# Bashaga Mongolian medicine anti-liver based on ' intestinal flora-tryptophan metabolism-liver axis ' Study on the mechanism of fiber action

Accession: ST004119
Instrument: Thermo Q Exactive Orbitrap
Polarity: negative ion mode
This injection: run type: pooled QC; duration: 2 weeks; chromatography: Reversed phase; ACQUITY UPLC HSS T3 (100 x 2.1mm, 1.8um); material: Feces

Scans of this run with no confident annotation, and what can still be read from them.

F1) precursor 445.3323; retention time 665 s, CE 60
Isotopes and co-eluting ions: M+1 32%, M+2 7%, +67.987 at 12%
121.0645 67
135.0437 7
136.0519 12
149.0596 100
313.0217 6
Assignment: Best ion formula, uncertain: C28H45O4-. A better scan would help confirm this.

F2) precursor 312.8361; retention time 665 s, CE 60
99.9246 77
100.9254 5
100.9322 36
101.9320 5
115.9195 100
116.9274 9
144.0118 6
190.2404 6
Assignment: Likely inorganic or metal-containing ion.

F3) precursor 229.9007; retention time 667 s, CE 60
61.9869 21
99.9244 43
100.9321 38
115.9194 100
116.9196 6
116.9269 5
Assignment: Likely inorganic or metal-containing ion.

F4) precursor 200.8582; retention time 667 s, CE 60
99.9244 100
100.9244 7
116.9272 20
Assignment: Likely inorganic or metal-containing ion.

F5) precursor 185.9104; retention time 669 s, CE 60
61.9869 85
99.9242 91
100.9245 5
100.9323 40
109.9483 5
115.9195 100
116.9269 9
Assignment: Likely inorganic or metal-containing ion.

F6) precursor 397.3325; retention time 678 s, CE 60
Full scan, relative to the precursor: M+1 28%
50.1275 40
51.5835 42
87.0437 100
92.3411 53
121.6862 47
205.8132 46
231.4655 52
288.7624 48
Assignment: Best ion formula, uncertain: C24H45O4-. Much of the strong signal is not assigned to this ion.

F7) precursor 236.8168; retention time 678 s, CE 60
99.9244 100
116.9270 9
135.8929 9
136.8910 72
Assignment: Likely inorganic or metal-containing ion.

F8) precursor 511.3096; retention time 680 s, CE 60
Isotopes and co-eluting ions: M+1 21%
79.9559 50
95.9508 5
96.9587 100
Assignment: Ion formula C28H47O6S-; adduct and structure open. This ion alone may not settle the call.

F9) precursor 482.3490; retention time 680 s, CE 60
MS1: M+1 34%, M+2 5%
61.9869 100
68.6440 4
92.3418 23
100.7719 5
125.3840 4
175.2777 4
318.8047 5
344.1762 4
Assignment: Best ion formula, uncertain: C27H48NO6-.

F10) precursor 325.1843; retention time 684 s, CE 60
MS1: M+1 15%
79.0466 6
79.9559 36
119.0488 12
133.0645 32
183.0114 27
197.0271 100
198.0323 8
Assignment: Best ion formula, uncertain: C18H29O3S-. A better scan would help confirm this.

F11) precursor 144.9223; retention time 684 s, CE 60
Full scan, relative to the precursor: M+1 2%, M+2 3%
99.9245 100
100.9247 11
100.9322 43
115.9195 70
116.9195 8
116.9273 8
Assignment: Likely inorganic or metal-containing ion.

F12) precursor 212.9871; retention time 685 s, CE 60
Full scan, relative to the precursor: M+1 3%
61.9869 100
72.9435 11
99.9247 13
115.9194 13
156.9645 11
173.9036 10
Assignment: Likely inorganic or metal-containing ion.

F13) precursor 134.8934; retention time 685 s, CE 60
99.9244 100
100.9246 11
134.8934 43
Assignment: Likely inorganic or metal-containing ion. A better scan would help confirm this.

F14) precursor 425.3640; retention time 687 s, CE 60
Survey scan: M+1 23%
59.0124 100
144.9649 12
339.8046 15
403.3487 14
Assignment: Best ion formula, uncertain: C26H49O4-.

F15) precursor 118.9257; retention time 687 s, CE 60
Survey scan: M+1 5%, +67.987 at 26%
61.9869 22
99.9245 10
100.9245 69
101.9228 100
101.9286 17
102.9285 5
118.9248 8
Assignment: Likely inorganic or metal-containing ion.

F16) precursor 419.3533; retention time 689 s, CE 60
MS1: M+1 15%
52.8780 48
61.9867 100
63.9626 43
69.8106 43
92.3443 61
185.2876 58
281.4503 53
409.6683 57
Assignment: Best ion formula, uncertain: C27H47O3-. Much of the strong signal is not assigned to this ion.

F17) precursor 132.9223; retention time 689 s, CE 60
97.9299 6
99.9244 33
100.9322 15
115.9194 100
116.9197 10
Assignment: Likely inorganic or metal-containing ion.

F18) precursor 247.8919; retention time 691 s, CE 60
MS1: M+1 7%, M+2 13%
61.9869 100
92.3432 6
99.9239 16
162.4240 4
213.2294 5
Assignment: Likely inorganic or metal-containing ion. A better scan would help confirm this.

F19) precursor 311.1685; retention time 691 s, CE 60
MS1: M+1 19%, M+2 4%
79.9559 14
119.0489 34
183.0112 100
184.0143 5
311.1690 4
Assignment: Ion formula C17H27O3S-; adduct and structure open. A better scan would help confirm this.

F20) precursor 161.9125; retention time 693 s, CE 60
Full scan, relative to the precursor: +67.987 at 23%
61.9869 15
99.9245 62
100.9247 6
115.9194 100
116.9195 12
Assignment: Likely inorganic or metal-containing ion.

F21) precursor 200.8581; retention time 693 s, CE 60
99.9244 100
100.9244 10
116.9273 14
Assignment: Likely inorganic or metal-containing ion.

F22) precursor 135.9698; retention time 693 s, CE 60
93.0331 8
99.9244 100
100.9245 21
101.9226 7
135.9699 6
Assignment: Likely inorganic or metal-containing ion. The spectrum may be mixed.

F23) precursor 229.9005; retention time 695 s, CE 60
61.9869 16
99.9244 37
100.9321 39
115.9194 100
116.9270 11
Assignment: Likely inorganic or metal-containing ion.

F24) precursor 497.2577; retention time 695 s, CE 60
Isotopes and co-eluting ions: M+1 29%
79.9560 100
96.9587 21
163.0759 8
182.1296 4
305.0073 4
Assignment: Best ion formula, uncertain: C26H41O7S-. A better scan would help confirm this.

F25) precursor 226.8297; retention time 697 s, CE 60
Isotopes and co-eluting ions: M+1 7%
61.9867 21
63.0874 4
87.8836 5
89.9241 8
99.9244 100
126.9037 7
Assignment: Likely inorganic or metal-containing ion.

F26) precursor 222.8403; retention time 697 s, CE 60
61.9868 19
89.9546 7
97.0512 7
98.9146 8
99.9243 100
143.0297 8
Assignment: Likely inorganic or metal-containing ion.

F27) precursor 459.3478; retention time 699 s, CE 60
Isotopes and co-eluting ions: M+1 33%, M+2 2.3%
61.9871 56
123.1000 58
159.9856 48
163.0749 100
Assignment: Best ion formula, uncertain: C29H47O4-. A better scan would help confirm this. Much of the strong signal is not assigned to this ion.

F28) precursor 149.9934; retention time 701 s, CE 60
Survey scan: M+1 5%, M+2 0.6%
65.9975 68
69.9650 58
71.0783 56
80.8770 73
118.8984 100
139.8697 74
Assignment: Likely inorganic or metal-containing ion.

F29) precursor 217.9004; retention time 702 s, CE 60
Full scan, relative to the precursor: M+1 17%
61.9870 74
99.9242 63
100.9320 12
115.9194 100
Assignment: Likely inorganic or metal-containing ion.
